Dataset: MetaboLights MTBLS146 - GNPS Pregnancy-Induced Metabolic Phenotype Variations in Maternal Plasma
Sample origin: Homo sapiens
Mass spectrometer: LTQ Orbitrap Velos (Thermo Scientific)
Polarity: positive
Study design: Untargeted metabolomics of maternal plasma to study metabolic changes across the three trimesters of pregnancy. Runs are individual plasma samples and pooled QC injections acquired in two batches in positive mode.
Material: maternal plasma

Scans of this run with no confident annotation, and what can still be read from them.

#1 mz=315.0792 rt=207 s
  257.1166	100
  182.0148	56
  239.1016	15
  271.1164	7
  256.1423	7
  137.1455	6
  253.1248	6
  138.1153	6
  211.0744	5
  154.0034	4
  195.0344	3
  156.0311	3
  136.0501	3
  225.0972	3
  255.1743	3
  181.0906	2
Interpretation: Best ion formula, uncertain: C10H16N2NaO8+. This scan alone may not settle the call. Some main peaks are unassigned, so the spectrum may be mixed.

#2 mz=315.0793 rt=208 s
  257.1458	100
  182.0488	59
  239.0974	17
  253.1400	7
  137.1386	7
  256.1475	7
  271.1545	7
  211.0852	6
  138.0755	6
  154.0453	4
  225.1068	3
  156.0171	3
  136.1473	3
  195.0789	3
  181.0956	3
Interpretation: Best ion formula, uncertain: C10H16N2NaO8+. This scan alone may not settle the call. Some main peaks are unassigned, so the spectrum may be mixed.

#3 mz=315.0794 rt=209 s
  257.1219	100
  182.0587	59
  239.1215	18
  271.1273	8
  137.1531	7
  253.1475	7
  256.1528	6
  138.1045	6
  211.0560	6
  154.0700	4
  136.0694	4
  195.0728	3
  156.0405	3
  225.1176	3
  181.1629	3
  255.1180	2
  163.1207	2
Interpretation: Best ion formula, uncertain: C10H16N2NaO8+. This scan alone may not settle the call. Some main peaks are unassigned, so the spectrum may be mixed.

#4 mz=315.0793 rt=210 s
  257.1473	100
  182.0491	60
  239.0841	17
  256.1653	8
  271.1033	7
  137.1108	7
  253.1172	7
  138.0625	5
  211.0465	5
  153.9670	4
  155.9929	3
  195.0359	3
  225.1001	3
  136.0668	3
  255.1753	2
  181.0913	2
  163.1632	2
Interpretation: Best ion formula, uncertain: C10H16N2NaO8+. This scan alone may not settle the call. Some main peaks are unassigned, so the spectrum may be mixed.

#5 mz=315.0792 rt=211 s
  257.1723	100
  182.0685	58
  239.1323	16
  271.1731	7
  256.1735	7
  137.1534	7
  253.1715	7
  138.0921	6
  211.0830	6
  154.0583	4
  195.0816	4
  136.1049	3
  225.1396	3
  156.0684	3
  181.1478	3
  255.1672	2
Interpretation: Best ion formula, uncertain: C10H16N2NaO8+. This scan alone may not settle the call. Some main peaks are unassigned, so the spectrum may be mixed.

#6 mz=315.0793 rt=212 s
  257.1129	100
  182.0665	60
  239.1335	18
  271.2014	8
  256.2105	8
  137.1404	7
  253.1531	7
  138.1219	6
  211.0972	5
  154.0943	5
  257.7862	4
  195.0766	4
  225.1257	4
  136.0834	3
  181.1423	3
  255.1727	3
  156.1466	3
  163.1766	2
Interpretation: Best ion formula, uncertain: C10H16N2NaO8+. This scan alone may not settle the call. Some main peaks are unassigned, so the spectrum may be mixed.

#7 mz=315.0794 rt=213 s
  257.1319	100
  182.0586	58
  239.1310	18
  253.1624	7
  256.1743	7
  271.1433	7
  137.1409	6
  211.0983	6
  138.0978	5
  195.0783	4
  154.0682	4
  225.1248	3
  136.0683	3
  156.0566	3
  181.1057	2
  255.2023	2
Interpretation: Best ion formula, uncertain: C10H16N2NaO8+. This scan alone may not settle the call. Some main peaks are unassigned, so the spectrum may be mixed.

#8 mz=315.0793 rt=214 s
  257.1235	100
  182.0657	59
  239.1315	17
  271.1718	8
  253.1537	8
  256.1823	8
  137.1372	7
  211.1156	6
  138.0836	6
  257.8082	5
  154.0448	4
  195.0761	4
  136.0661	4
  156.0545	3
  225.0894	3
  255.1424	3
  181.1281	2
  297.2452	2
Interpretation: Best ion formula, uncertain: C10H16N2NaO8+. This scan alone may not settle the call. Some main peaks are unassigned, so the spectrum may be mixed.
